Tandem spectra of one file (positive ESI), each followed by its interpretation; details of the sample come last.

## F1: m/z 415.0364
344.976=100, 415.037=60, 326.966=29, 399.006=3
Likely inorganic or metal-containing ion. Estimated probability 0.80. Observed at 3232 s.

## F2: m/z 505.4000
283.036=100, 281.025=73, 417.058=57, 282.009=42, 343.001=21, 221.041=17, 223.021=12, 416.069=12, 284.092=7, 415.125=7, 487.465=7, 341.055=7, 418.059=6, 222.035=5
Likely siloxane background ion. A better scan would help confirm this. Estimated probability 0.93. Observed at 3232 s.

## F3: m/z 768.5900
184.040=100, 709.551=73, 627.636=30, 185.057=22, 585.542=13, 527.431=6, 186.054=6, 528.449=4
Tentatively the lipid PC O-36:4 (C44H82NO7P, [M+H]+). Estimated probability 0.68. Observed at 3235 s.
Assigned peaks: 184.040 C11H6NO2+ | 185.057 C5H14O5P+ | 186.054 C11H8NO2+ | 585.542 C43H69+ | 709.551 C42H78O6P+

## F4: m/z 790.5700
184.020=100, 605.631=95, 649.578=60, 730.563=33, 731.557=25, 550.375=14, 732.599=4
Best ion formula, uncertain: C44H82NNaO7P+. This ion alone may not settle the call. Observed at 3238 s.

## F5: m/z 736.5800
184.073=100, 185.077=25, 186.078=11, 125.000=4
Tentatively the lipid PC O-32:0;O (C40H82NO8P, [M+H]+). Estimated probability 0.83. Observed at 3247 s.
Assigned peaks: 184.073 C5H15NO4P+

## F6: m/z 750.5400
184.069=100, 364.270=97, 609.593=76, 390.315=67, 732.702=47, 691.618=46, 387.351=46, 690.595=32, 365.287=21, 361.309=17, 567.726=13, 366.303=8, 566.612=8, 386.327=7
Best ion formula, uncertain: C43H77NO7P+. A better scan would help confirm this. Much of the strong signal is not assigned to this ion. Observed at 3263 s.

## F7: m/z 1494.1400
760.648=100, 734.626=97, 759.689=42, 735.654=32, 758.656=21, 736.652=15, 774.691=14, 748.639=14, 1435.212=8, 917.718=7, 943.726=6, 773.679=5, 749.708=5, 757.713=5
Best ion formula, uncertain: C80H164N2NaO16P2+. This ion alone may not settle the call. Much of the strong signal is not assigned to this ion. Observed at 3275 s.

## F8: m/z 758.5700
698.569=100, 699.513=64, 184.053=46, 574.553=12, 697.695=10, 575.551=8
Best ion formula, uncertain: C42H81NO8P+. Observed at 3282 s.

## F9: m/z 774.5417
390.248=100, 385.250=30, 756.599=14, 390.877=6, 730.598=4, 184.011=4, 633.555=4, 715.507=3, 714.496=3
Ion formula C45H77NO7P+; adduct and structure open. Class: Glycerophospholipids. A better scan would help confirm this. Estimated probability 0.97. Observed at 3287 s.
Assigned peaks: 385.250 C21H38O4P+

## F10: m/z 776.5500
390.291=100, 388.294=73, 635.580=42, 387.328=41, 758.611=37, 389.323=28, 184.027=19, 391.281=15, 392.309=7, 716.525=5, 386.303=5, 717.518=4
Ion formula C45H77NO7P+; adduct and structure open. What was isolated is the M+2 isotope of that ion. Observed at 3290 s.

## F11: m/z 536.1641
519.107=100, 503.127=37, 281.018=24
Likely siloxane background ion. A better scan would help confirm this. Estimated probability 0.93. Observed at 3291 s.

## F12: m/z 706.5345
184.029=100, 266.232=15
Best ion formula, uncertain: C38H77NO8P+. A better scan would help confirm this. Estimated probability 0.70. Observed at 3293 s.
Assigned peaks: 184.029 C8H9O3P+•

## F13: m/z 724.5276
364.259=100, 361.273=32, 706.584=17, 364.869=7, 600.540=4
Ion formula C41H75NO7P+; adduct and structure open. Class: Glycerophospholipids. A better scan would help confirm this. Estimated probability 0.98. Observed at 3309 s.
Assigned peaks: 361.273 C23H37O3+ | 364.259 C22H36O4+•

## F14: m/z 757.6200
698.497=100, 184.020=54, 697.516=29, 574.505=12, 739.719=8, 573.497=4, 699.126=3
Ion formula C43H86N2O6P+; adduct and structure open. A better scan would help confirm this. Much of the strong signal is not assigned to this ion. Observed at 3312 s.

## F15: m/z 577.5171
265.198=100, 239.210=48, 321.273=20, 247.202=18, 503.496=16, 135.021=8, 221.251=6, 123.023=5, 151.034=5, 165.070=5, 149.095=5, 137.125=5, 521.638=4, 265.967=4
Ion formula C37H69O4+; adduct and structure open. A better scan would help confirm this. Observed at 3318 s.

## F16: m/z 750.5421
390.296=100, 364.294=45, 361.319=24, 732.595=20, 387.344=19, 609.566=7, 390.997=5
Best ion formula, uncertain: C43H77NO7P+. A better scan would help confirm this. Observed at 3323 s.

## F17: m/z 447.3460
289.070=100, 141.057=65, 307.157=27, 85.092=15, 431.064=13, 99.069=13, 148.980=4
Best ion formula, uncertain: C28H47O4+. A better scan would help confirm this. Much of the strong signal is not assigned to this ion. Observed at 3323 s.

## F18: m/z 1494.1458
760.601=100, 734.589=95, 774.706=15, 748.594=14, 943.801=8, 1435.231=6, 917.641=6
Best ion formula, uncertain: C80H164N2NaO16P2+. This ion alone may not settle the call. Much of the strong signal is not assigned to this ion. Observed at 3335 s.

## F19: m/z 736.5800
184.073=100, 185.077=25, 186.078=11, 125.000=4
Tentatively the lipid PC O-32:0;O (C40H82NO8P, [M+H]+). Estimated probability 0.83. Observed at 3335 s.
Assigned peaks: 184.073 C5H15NO4P+

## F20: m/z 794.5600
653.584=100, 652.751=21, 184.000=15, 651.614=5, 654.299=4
Ion formula C45H79NO8P+; adduct and structure open. What was isolated is the M+2 isotope of that ion. Observed at 3335 s.

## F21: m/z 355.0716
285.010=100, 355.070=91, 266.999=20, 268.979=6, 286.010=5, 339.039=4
Likely siloxane background ion. Estimated probability 0.95. Observed at 3338 s.

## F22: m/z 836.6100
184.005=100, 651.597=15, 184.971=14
Best ion formula, uncertain: C44H86NO13+. A better scan would help confirm this. Observed at 3345 s.

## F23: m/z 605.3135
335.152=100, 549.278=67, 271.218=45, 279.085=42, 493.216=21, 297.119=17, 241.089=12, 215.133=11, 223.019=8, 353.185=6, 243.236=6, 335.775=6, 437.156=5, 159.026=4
Ion formula C33H51O6P2+; adduct and structure open. A better scan would help confirm this. Observed at 3364 s.

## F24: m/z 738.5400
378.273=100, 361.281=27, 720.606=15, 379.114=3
Best ion formula, uncertain: C42H77NO7P+. A better scan would help confirm this. Observed at 3372 s.

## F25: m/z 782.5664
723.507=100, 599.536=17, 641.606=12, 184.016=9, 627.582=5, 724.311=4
Ion formula C42H82NNaO8P+; adduct and structure open. A better scan would help confirm this. Much of the strong signal is not assigned to this ion. Observed at 3381 s.

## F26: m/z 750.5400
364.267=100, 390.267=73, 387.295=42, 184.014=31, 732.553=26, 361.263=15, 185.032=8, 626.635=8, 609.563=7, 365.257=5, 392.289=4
Ion formula C43H77NO7P+; adduct and structure open. Observed at 3388 s.

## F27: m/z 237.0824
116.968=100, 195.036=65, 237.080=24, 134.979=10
Reads as calcium adduct ion (CaC8H21O3S+). Estimated probability 0.93. Observed at 3402 s.

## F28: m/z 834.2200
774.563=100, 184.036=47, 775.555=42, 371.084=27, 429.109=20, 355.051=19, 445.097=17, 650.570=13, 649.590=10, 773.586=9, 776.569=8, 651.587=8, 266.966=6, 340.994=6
Likely siloxane background ion. A better scan would help confirm this. Estimated probability 0.93. Observed at 3406 s.

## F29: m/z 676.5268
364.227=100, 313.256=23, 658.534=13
Ion formula C37H75NO7P+; adduct and structure open. A better scan would help confirm this. Observed at 3406 s.

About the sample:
Organism or sample type: Mus musculus
Instrument: LTQ Orbitrap Velos
Study design: Mouse lungs were collected after infection with wild-type H7N9 influenza virus, mutant H7N9 viruses or mock inoculum. Lipidomics was measured at 1, 2, 4 and 7 days post infection to follow the host lipid response over time.
Sample: time: 7 days; method: lipidomics LC-MS/MS positive mode, LTQ Orbitrap Velos; material: lung
Project: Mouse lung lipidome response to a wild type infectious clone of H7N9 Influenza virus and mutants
Keywords: omics, lipidomics, H7N9
